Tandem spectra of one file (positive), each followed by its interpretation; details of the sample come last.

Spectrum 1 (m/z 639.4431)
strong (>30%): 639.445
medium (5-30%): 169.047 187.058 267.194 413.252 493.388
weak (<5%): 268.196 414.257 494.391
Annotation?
Tentatively CCCCCCCCCCCC(CC(=O)O)OC(=O)CC(CCCCCCCCCCC)OC1OC(C)C(O)C(O)C1O or a related isomer (C34H64O9, [M+Na]+). Class: Fatty Acyls. Confidence 0.60. Retention 18.3 min.
Structure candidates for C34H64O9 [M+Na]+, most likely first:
  CCCCCCCCCCCC(CC(=O)O)OC(=O)CC(CCCCCCCCCCC)OC1OC(C)C(O)C(O)C1O, p=0.60
  something else, p=0.40
Fragment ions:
  169.047 C6H10NaO4+
  187.058 C6H12NaO5+
  267.194 C14H28NaO3+
  639.445 C34H64NaO9+ precursor

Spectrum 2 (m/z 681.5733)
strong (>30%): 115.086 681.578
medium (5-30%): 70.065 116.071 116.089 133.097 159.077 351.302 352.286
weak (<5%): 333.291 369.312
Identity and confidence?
Tentatively CCCCCCCCCCCCCC(CC(=O)NC(CCCN)C(=O)O)OC(=O)CC(O)CCCCCCCC1CC1CCCCCC or a related isomer (C40H76N2O6, [M+H]+). Class: Carboxylic acids and derivatives. Confidence 0.53. Retention 18.7 min.
Structure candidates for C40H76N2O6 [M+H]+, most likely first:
  CCCCCCCCCCCCCC(CC(=O)NC(CCCN)C(=O)O)OC(=O)C(O)CCCCCCCCC1CC1CCCCCC, p=0.30
  CCCCCCCCCCCCCC(CC(=O)NC(CCCN)C(=O)O)OC(=O)CC(O)CCCCCCCC1CC1CCCCCC, p=0.30
  something else, p=0.40
Fragment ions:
  70.065 C4H8N+
  115.086 C5H11N2O+
  116.071 C5H10NO2+
  133.097 C5H13N2O2+
  159.077 C6H11N2O3+
  369.312 C21H41N2O3+
  681.578 C40H77N2O6+ precursor

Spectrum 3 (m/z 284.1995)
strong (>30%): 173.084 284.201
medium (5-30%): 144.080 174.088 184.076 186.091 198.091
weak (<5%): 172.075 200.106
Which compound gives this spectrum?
Tentatively 3-methyl-2-[(E)-non-2-enyl]-1H-quinolin-4-one, CCCCCCC=CCc1[nH]c2ccccc2c(=O)c1C (C19H25NO, [M+H]+). Class: Quinolines and derivatives. Confidence 0.62. Retention 18.9 min.
Structure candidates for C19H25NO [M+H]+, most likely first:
  3-methyl-2-[(E)-non-2-enyl]-1H-quinolin-4-one, CCCCCCC=CCc1[nH]c2ccccc2c(=O)c1C, p=0.62
  2-methyl-3-[(Z)-non-2-enyl]-1H-quinolin-4-one, CCCCCCC=CCc1c(C)[nH]c2ccccc2c1=O, p=0.06
  something else, p=0.32
Fragment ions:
  144.080 C10H10N+
  172.075 C11H10NO+
  173.084 C11H11NO+•
  184.076 C12H10NO+
  186.091 C12H12NO+ (C7H14 lost)
  198.091 C13H12NO+ (C6H14 lost)
  200.106 C13H14NO+ (C6H12 lost)
  284.201 C19H26NO+ precursor

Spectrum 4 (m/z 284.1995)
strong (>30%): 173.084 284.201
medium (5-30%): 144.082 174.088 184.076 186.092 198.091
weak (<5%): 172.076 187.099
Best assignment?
Tentatively 3-methyl-2-[(E)-non-2-enyl]-1H-quinolin-4-one, CCCCCCC=CCc1[nH]c2ccccc2c(=O)c1C (C19H25NO, [M+H]+). Class: Quinolines and derivatives. Confidence 0.62. Retention 18.9 min.
Structure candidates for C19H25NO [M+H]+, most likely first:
  3-methyl-2-[(E)-non-2-enyl]-1H-quinolin-4-one, CCCCCCC=CCc1[nH]c2ccccc2c(=O)c1C, p=0.62
  2-methyl-3-[(Z)-non-2-enyl]-1H-quinolin-4-one, CCCCCCC=CCc1c(C)[nH]c2ccccc2c1=O, p=0.06
  something else, p=0.32
Fragment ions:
  172.076 C11H10NO+
  173.084 C11H11NO+•
  184.076 C12H10NO+
  198.091 C13H12NO+ (C6H14 lost)
  284.201 C19H26NO+ precursor

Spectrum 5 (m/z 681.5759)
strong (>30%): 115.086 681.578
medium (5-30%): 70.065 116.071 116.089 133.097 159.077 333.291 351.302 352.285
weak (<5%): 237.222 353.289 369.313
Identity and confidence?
Tentatively CCCCCCCCCCCCCC(CC(=O)NC(CCCN)C(=O)O)OC(=O)CC(O)CCCCCCCC1CC1CCCCCC or a related isomer (C40H76N2O6, [M+H]+). Class: Carboxylic acids and derivatives. Confidence 0.53. Retention 18.7 min.
Structure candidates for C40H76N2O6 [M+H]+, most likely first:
  CCCCCCCCCCCCCC(CC(=O)NC(CCCN)C(=O)O)OC(=O)C(O)CCCCCCCCC1CC1CCCCCC, p=0.30
  CCCCCCCCCCCCCC(CC(=O)NC(CCCN)C(=O)O)OC(=O)CC(O)CCCCCCCC1CC1CCCCCC, p=0.30
  something else, p=0.40
Fragment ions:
  70.065 C4H8N+
  115.086 C5H11N2O+
  116.071 C5H10NO2+
  133.097 C5H13N2O2+
  159.077 C6H11N2O3+
  352.285 C21H38NO3+
  681.578 C40H77N2O6+ precursor

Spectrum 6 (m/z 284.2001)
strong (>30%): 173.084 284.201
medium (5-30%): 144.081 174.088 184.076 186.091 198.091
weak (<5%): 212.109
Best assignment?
Tentatively 3-methyl-2-[(E)-non-2-enyl]-1H-quinolin-4-one, CCCCCCC=CCc1[nH]c2ccccc2c(=O)c1C (C19H25NO, [M+H]+). Class: Quinolines and derivatives. Confidence 0.61. Retention 18.7 min.
Structure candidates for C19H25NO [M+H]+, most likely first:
  3-methyl-2-[(E)-non-2-enyl]-1H-quinolin-4-one, CCCCCCC=CCc1[nH]c2ccccc2c(=O)c1C, p=0.61
  2-methyl-3-[(Z)-non-2-enyl]-1H-quinolin-4-one, CCCCCCC=CCc1c(C)[nH]c2ccccc2c1=O, p=0.06
  something else, p=0.33
Fragment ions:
  144.081 C10H10N+
  173.084 C11H11NO+•
  184.076 C12H10NO+
  186.091 C12H12NO+ (C7H14 lost)
  198.091 C13H12NO+ (C6H14 lost)
  284.201 C19H26NO+ precursor

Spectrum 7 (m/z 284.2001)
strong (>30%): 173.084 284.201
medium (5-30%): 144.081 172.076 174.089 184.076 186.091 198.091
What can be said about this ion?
Tentatively 3-methyl-2-[(E)-non-2-enyl]-1H-quinolin-4-one, CCCCCCC=CCc1[nH]c2ccccc2c(=O)c1C (C19H25NO, [M+H]+). Class: Quinolines and derivatives. Confidence 0.61. Retention 18.7 min.
Structure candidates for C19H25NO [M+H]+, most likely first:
  3-methyl-2-[(E)-non-2-enyl]-1H-quinolin-4-one, CCCCCCC=CCc1[nH]c2ccccc2c(=O)c1C, p=0.61
  2-methyl-3-[(Z)-non-2-enyl]-1H-quinolin-4-one, CCCCCCC=CCc1c(C)[nH]c2ccccc2c1=O, p=0.06
  something else, p=0.33
Fragment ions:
  144.081 C10H10N+
  172.076 C11H10NO+
  173.084 C11H11NO+•
  184.076 C12H10NO+
  186.091 C12H12NO+ (C7H14 lost)
  198.091 C13H12NO+ (C6H14 lost)
  284.201 C19H26NO+ precursor

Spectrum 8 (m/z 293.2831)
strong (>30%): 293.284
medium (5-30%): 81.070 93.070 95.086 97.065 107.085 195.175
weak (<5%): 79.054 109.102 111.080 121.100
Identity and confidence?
C20H37O+; most likely C20H36O as [M+H]+. No structure assigned. Confidence 0.80. Retention 18.4 min.
Fragment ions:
  79.054 C6H7+
  81.070 C6H9+
  93.070 C7H9+
  95.086 C7H11+
  97.065 C6H9O+
  107.085 C8H11+
  109.102 C8H13+
  111.080 C7H11O+
  121.100 C9H13+
  293.284 C20H37O+ precursor

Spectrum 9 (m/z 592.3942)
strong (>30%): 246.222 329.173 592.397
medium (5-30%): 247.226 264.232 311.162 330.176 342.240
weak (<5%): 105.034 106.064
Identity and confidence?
Formula candidates: C30H59NO8P+ 0.65. The first would be C30H58NO8P as [M+H]+. Under C30H59NO8P+: fragments: 342.240 C15H37NO5P+, 329.173 C13H30O7P+, 311.162 C13H28O6P+, 264.232 C17H30NO+, 246.222 C17H28N+, 106.064 C7H8N+, 105.034 C7H5O+. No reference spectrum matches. Retention 18.4 min.

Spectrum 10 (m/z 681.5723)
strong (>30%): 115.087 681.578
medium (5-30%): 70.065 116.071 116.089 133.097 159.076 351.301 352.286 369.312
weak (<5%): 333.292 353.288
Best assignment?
Tentatively CCCCCCCCCCCCCC(CC(=O)NC(CCCN)C(=O)O)OC(=O)CC(O)CCCCCCCC1CC1CCCCCC or a related isomer (C40H76N2O6, [M+H]+). Class: Carboxylic acids and derivatives. Confidence 0.53. Retention 18.8 min.
Structure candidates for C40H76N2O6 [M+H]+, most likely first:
  CCCCCCCCCCCCCC(CC(=O)NC(CCCN)C(=O)O)OC(=O)C(O)CCCCCCCCC1CC1CCCCCC, p=0.30
  CCCCCCCCCCCCCC(CC(=O)NC(CCCN)C(=O)O)OC(=O)CC(O)CCCCCCCC1CC1CCCCCC, p=0.30
  something else, p=0.40
Fragment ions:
  70.065 C4H8N+
  115.087 C5H11N2O+
  116.071 C5H10NO2+
  133.097 C5H13N2O2+
  159.076 C6H11N2O3+
  351.301 C21H39N2O2+
  352.286 C24H36N2+•
  369.312 C21H41N2O3+
  681.578 C40H77N2O6+ precursor

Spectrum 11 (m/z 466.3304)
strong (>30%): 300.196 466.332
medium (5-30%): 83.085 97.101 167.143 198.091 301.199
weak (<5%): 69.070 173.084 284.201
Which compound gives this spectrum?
Tentative composition C30H44NO3+. Confidence 0.50. Retention 18.3 min.
Fragment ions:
  83.085 C6H11+
  97.101 C7H13+
  167.143 C11H19O+
  198.091 C13H12NO+
  284.201 C19H26NO+
  300.196 C19H26NO2+
  466.332 C30H44NO3+ precursor

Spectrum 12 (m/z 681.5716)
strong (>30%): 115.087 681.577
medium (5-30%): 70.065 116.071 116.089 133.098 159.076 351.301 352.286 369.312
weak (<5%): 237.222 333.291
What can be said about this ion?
Tentatively CCCCCCCCCCCCCC(CC(=O)NC(CCCN)C(=O)O)OC(=O)CC(O)CCCCCCCC1CC1CCCCCC or a related isomer (C40H76N2O6, [M+H]+). Class: Carboxylic acids and derivatives. Confidence 0.53. Retention 18.7 min.
Structure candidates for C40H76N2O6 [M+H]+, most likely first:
  CCCCCCCCCCCCCC(CC(=O)NC(CCCN)C(=O)O)OC(=O)C(O)CCCCCCCCC1CC1CCCCCC, p=0.30
  CCCCCCCCCCCCCC(CC(=O)NC(CCCN)C(=O)O)OC(=O)CC(O)CCCCCCCC1CC1CCCCCC, p=0.30
  something else, p=0.40
Fragment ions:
  70.065 C4H8N+
  115.087 C5H11N2O+
  116.071 C5H10NO2+
  133.098 C5H13N2O2+
  159.076 C6H11N2O3+
  333.291 C21H37N2O+
  351.301 C21H39N2O2+
  352.286 C24H36N2+•
  369.312 C21H41N2O3+
  681.577 C40H77N2O6+ precursor

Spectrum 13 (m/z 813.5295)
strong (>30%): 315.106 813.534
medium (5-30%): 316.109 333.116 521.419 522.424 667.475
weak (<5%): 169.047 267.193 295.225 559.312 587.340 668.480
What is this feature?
C42H78NaO13+; most likely C42H78O13 as [M+Na]+. No structure assigned. Retention 18.6 min.

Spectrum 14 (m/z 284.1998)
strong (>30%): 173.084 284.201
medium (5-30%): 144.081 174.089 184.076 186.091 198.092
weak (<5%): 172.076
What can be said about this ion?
Tentatively 3-methyl-2-[(E)-non-2-enyl]-1H-quinolin-4-one, CCCCCCC=CCc1[nH]c2ccccc2c(=O)c1C (C19H25NO, [M+H]+). Class: Quinolines and derivatives. Confidence 0.62. Retention 18.7 min.
Structure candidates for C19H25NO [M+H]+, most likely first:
  3-methyl-2-[(E)-non-2-enyl]-1H-quinolin-4-one, CCCCCCC=CCc1[nH]c2ccccc2c(=O)c1C, p=0.62
  2-methyl-3-[(Z)-non-2-enyl]-1H-quinolin-4-one, CCCCCCC=CCc1c(C)[nH]c2ccccc2c1=O, p=0.06
  something else, p=0.32
Fragment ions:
  144.081 C10H10N+
  172.076 C11H10NO+
  173.084 C11H11NO+•
  184.076 C12H10NO+
  186.091 C12H12NO+ (C7H14 lost)
  198.092 C13H12NO+ (C6H14 lost)
  284.201 C19H26NO+ precursor

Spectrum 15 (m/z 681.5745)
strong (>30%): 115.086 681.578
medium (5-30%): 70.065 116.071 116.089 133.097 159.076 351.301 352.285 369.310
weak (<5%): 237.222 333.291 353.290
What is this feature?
Tentatively CCCCCCCCCCCCCC(CC(=O)NC(CCCN)C(=O)O)OC(=O)CC(O)CCCCCCCC1CC1CCCCCC or a related isomer (C40H76N2O6, [M+H]+). Class: Carboxylic acids and derivatives. Confidence 0.53. Retention 18.8 min.
Structure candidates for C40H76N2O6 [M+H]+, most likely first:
  CCCCCCCCCCCCCC(CC(=O)NC(CCCN)C(=O)O)OC(=O)C(O)CCCCCCCCC1CC1CCCCCC, p=0.30
  CCCCCCCCCCCCCC(CC(=O)NC(CCCN)C(=O)O)OC(=O)CC(O)CCCCCCCC1CC1CCCCCC, p=0.30
  something else, p=0.40
Fragment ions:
  70.065 C4H8N+
  115.086 C5H11N2O+
  116.071 C5H10NO2+
  133.097 C5H13N2O2+
  159.076 C6H11N2O3+
  351.301 C21H39N2O2+
  352.285 C21H38NO3+
  369.310 C21H41N2O3+
  681.578 C40H77N2O6+ precursor

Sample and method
Sample origin: Burkholderia thailandensis
MS platform: impact II
This injection: material: bacterial culture extract
Tags: microbeMAAST, Burkholderia, Virbrio
